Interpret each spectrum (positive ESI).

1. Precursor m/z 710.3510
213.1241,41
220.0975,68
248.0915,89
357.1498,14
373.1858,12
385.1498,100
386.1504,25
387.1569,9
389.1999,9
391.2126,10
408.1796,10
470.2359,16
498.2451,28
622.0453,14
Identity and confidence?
Candidate ion formulas, none certain: C37H53NNaO11+ 0.13. It comes off at 3.8 min.

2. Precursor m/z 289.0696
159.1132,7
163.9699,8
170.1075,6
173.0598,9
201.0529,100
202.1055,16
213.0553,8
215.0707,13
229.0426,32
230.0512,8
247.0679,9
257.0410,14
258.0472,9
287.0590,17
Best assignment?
Ion formula probably C15H13O6+. It comes off at 4.2 min.

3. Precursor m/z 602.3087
144.0072,15
155.0885,40 = C9H15S+
162.0212,44 = C5H8NO3S+
175.0961,23 = C8H15O4+
179.0489,100
180.0512,19
233.0559,35 = C11H9N2O4+
277.2159,61 = C18H29O2+
278.2147,16 = C14H32NO2S+
295.2234,19 = C13H31N2O5+
308.0887,15
370.2382,20
455.2580,21 = C23H39N2O5S+
527.2891,14 = C27H45NO7S+•
Annotation?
Ion C28H48N3O9S+, likely [M+H]+ of C28H47N3O9S; structure open. Likely class: Carboxylic acids and derivatives. It comes off at 4.6 min.

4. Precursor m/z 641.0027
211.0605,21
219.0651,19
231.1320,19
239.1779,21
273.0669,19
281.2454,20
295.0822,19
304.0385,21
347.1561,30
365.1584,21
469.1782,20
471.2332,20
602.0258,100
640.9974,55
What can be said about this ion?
No confident match or formula. It comes off at 4.8 min.

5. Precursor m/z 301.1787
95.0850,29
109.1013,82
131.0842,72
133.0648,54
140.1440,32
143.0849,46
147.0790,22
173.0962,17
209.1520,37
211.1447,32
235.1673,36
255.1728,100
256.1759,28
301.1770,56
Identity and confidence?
Neutral losses: CH2O2 to 255.1728. Small ions: 143.0849 C11H11+, 109.1013 C8H13+, 95.0850 C7H11+. It comes off at 5.3 min.

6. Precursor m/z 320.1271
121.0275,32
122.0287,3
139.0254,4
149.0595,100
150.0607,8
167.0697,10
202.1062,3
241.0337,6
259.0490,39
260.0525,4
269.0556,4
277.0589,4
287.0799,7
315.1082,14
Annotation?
Candidate ion formulas, none certain: C12H22N3O5S+ 0.11. It comes off at 5.4 min.

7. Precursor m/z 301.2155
117.0705,5 = C9H9+
145.0648,5 = C10H9O+
145.1012,6 = C11H13+
157.0652,8 = C11H9O+
159.0784,5
159.1176,7
171.0794,11 = C12H11O+
171.1196,5
172.0919,5
173.0954,11 = C12H13O+
187.1111,100 = C13H15O+
188.1130,18
199.1128,10
213.1274,14 = C15H17O+
What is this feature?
Ion C20H29O2+, likely [M+H]+ of C20H28O2; structure open. It comes off at 5.9 min.
Structure candidates for C20H28O2 [M+H]+, most likely first: 24% 7-oxodehydroabietinol, CC(C)c1ccc2c(c1)C(=O)CC1C(C)(CO)CCCC21C | 76% not listed

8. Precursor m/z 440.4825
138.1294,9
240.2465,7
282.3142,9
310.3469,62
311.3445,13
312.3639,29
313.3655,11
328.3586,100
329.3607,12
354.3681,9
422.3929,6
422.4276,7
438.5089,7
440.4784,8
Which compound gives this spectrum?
Ion formula probably C29H62NO+. A better scan would help confirm this. It comes off at 9.5 min.

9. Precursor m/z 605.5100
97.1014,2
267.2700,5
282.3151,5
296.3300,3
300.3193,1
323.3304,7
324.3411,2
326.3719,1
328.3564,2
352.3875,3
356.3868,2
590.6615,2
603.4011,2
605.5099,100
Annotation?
Small ions: 97.1014 C7H13+. It comes off at 10.6 min.

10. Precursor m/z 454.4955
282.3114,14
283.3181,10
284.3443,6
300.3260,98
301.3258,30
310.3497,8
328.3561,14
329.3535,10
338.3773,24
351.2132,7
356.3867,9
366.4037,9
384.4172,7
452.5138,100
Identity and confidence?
Ion formula probably C30H64NO+. It comes off at 12.0 min.

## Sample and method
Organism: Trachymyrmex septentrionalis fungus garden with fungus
Instrument: maXis
Strain: JKS1884
Extract: dichloromethane-methanol 2:1
Method: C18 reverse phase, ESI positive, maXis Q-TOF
Material: fungus garden
Study: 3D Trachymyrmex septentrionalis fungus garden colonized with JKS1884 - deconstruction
